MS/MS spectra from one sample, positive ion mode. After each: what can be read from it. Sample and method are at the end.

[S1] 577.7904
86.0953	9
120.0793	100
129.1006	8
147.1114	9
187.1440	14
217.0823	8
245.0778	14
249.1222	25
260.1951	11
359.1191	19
By mass alone: 147.1114 C6H15N2O2+, 86.0953 C5H12N+. It comes off at 211 s.

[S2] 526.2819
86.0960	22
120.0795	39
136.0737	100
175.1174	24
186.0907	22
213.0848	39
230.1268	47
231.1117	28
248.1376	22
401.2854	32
By mass alone: 86.0960 C5H12N+. Commonly read as 86.0960 (leucine or isoleucine immonium), though other structures fit. It comes off at 213 s.

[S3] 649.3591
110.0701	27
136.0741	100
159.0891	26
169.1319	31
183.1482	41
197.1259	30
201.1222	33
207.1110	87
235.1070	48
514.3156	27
No annotation. It comes off at 213 s.

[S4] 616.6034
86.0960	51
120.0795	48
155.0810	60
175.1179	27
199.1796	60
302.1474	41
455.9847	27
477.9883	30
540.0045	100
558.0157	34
By mass alone: 86.0960 C5H12N+. Commonly read as 86.0960 (leucine or isoleucine immonium), though other structures fit. It comes off at 214 s.

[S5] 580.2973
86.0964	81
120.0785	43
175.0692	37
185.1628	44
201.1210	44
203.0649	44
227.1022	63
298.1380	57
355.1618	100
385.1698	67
By mass alone: 86.0964 C5H12N+. Commonly read as 86.0964 (leucine or isoleucine immonium), though other structures fit. It comes off at 214 s.

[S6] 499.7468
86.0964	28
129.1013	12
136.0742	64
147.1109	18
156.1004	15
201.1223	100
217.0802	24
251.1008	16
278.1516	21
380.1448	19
By mass alone: 147.1109 C6H15N2O2+, 86.0964 C5H12N+. Commonly read as 86.0964 (leucine or isoleucine immonium), though other structures fit. It comes off at 215 s.

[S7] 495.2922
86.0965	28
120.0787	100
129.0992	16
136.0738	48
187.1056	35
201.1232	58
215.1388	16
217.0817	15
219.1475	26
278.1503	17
By mass alone: 86.0965 C5H12N+. Commonly read as 86.0965 (leucine or isoleucine immonium), though other structures fit. It comes off at 216 s.

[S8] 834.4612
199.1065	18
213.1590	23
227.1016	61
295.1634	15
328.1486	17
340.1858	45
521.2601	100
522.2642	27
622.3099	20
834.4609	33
Best ion formula, uncertain: C40H64N7O12+. (p = 0.65). It comes off at 217 s.
Fragment ions: 834.4609 = precursor; 213.1590 = C11H21N2O2+; 199.1065 = C9H15N2O3+

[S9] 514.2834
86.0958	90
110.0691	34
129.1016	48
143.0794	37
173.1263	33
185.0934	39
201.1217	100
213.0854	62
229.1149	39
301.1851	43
Composition C26H44NO7S+; not identified further. A better scan would help confirm this. It comes off at 219 s.

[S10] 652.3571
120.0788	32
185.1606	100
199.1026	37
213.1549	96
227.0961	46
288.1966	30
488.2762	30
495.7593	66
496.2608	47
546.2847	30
Unassigned. It comes off at 221 s.

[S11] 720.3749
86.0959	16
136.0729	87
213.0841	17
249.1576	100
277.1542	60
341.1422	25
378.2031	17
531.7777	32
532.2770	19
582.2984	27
By mass alone: 86.0959 C5H12N+. Commonly read as 86.0959 (leucine or isoleucine immonium), though other structures fit. It comes off at 225 s.

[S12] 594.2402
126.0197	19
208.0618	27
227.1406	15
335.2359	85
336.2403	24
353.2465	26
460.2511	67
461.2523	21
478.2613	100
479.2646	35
Ion C26H44NO10S2+, likely [M+H]+ of C26H43NO10S2; structure open. Class: Steroids and steroid derivatives. (p = 0.86). It comes off at 227 s.
Fragment ions: 227.1406 = C16H19O+; 208.0618 = C7H14NO4S+; 126.0197 = C2H8NO3S+
Candidates for C26H43NO10S2 [M+H]+, with the chance of each: 4% CC(CCC(=O)NCCS(=O)(=O)O)C1CCC2C3C(=O)CC4CC(OS(=O)(=O)O)CCC4(C)C3CC(O)C12C (in silico); 3% CC(CCC(=O)NCCS(=O)(=O)O)C1CCC2C3C(OS(=O)(=O)O)CC4CC(=O)CCC4(C)C3CC(O)C12C (in silico); 3% CC(CCC(=O)NCCS(=O)(=O)O)C1CCC2C3C(O)CC4CC(=O)CCC4(C)C3CC(OS(=O)(=O)O)C12C (in silico); 90% other

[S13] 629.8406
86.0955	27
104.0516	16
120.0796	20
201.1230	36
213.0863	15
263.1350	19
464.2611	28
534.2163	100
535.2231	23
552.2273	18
By mass alone: 86.0955 C5H12N+. Commonly read as 86.0955 (leucine or isoleucine immonium), though other structures fit. It comes off at 229 s.

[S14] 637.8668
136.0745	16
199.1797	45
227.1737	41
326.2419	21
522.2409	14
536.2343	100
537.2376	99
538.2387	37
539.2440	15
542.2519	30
Not annotated. It comes off at 234 s.

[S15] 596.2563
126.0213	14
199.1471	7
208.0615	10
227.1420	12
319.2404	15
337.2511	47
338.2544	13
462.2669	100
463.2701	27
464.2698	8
[M+H]+ of C26H45NO10S2; a weak lead is 3-Sulfocholyltaurine, CC(CCC(=O)NCCS(=O)(=O)O)C1CCC2C3C(O)CC4CC(OS(=O)(=O)O)CCC4(C)C3CC(O)C12C or something close to it. Class: Steroids and steroid derivatives. (p = 0.53). It comes off at 236 s.
Fragment ions: 227.1420 = C16H19O+; 208.0615 = C7H14NO4S+; 199.1471 = C15H19+; 126.0213 = C2H8NO3S+
Candidates for C26H45NO10S2 [M+H]+, with the chance of each: 40% 3-Sulfocholyltaurine, CC(CCC(=O)NCCS(=O)(=O)O)C1CCC2C3C(O)CC4CC(OS(=O)(=O)O)CCC4(C)C3CC(O)C12C; 13% CC(CCC(=O)NCCS(=O)(=O)O)C1CCC2C3C(OS(=O)(=O)O)CC4CC(O)CCC4(C)C3CC(O)C12C; 6% CC(CCC(=O)NCCS(=O)(=O)O)C1CCC2C3C(OS(=O)(=O)O)C(O)C4CC(O)CCC4(C)C3CCC12C; 41% other

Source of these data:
Species: Mus musculus
Mass spectrometer: impact
This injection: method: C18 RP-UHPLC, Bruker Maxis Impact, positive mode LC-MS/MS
